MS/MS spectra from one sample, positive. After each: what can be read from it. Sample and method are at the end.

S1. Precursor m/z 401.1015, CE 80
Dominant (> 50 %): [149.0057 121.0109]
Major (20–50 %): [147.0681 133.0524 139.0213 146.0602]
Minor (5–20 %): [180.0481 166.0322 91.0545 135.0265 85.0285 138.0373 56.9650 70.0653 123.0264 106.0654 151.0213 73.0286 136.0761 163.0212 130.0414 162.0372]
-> Candidate ion formulas, none certain: C16H21N2O8S+ 0.71. If right, neutral C16H20N2O8S, [M+H]+. Assuming C16H21N2O8S+: main product ions: 180.0481 C9H10NOS+, 166.0322 C8H8NOS+, 163.0212 C9H7OS+, 162.0372 C9H8NS+, 151.0213 C8H7OS+, 149.0057 C8H5OS+, 146.0602 C9H8NO+, 139.0213 C7H7OS+, 138.0373 C7H8NS+, 136.0761 C8H10NO+, 135.0265 C8H7S+, 123.0264 C7H7S+, 121.0109 C7H5S+, 106.0654 C7H8N+, 91.0545 C7H7+, 85.0285 C4H5O2+, 73.0286 C3H5O2+, 70.0653 C4H8N+. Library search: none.

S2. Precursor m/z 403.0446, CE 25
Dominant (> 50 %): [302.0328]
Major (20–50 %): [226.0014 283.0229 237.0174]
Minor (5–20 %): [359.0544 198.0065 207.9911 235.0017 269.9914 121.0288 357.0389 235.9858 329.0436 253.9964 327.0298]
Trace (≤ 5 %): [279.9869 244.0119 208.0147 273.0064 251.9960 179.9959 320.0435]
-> Mass differences fit CO2 to 359.0544. Candidate ion formulas, none certain: C14H15N2O10S+ 0.89. If right, neutral C14H14N2O10S, [M+H]+. Assuming C14H15N2O10S+: peaks explained: 359.0544 C13H15N2O8S+, 357.0389 C13H13N2O8S+, 329.0436 C12H13N2O7S+, 302.0328 C11H12NO7S+, 283.0229 C7H11N2O8S+, 273.0064 C10H9O7S+, 269.9914 C6H8NO9S+, 253.9964 C6H8NO8S+, 237.0174 C6H9N2O6S+, 235.9858 C6H6NO7S+, 235.0017 C6H7N2O6S+, 226.0014 C5H8NO7S+, 207.9911 C5H6NO6S+, 198.0065 C4H8NO6S+, 121.0288 C7H5O2+. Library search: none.

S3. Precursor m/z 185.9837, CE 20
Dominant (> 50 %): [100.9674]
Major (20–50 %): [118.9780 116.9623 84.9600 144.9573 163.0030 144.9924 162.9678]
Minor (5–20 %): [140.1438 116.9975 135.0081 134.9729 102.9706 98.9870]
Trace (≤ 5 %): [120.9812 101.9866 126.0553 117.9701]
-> Reads as inorganic or metal-containing ion. Estimated probability 0.80.

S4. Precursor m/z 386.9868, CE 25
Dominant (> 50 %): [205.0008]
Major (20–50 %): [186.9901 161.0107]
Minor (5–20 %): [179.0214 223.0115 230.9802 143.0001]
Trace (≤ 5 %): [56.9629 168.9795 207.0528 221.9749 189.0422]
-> Reads as metal adduct ion. Estimated probability 0.82.

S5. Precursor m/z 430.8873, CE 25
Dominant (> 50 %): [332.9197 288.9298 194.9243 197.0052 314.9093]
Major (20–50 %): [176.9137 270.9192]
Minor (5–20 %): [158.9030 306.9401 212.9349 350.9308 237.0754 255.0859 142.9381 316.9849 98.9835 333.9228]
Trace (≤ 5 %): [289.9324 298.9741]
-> Reads as inorganic or metal-containing ion. Estimated probability 0.65.

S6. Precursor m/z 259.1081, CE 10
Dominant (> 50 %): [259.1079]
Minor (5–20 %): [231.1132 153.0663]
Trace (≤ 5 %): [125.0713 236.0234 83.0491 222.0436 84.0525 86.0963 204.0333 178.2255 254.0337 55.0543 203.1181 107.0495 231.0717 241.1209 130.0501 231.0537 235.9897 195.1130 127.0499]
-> Likely formula C14H14N2O3 ([M+H]+, ion C14H15N2O3+). Estimated probability 0.81.
Peaks:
- 55.0543 C4H7+
- 83.0491 C5H7O+
- 107.0495 C7H7O+
- 125.0713 C6H9N2O+
- 127.0499 C5H7N2O2+
- 130.0501 C5H8NO3+
- 153.0663 C7H9N2O2+
- 203.1181 C12H15N2O+
- 231.1132 C13H15N2O2+
- 259.1079 precursor

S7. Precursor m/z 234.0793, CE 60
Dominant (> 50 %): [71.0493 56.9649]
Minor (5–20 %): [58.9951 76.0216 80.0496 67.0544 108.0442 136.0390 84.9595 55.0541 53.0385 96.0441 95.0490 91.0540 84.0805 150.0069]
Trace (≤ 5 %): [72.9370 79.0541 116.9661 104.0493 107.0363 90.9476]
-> Ion formula probably C9H16NO4S+. This scan alone may not settle the call. Estimated probability 0.82.
Peaks:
- 53.0385 C4H5+
- 55.0541 C4H7+
- 58.9951 C2H3S+
- 67.0544 C5H7+
- 71.0493 C4H7O+
- 76.0216 C2H6NS+
- 79.0541 C6H7+
- 80.0496 C5H6N+
- 84.0805 C5H10N+
- 91.0540 C7H7+
- 95.0490 C6H7O+
- 96.0441 C5H6NO+
- 104.0493 C7H6N+
- 108.0442 C6H6NO+
- 136.0390 C7H6NO2+

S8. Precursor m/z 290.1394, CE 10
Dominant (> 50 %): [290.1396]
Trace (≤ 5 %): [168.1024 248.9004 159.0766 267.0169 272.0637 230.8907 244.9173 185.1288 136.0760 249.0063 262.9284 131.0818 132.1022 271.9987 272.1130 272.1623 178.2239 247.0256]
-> The ion is C16H20NO4+. This scan alone may not settle the call.

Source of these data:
Organism listed for the study: Homo sapiens
Data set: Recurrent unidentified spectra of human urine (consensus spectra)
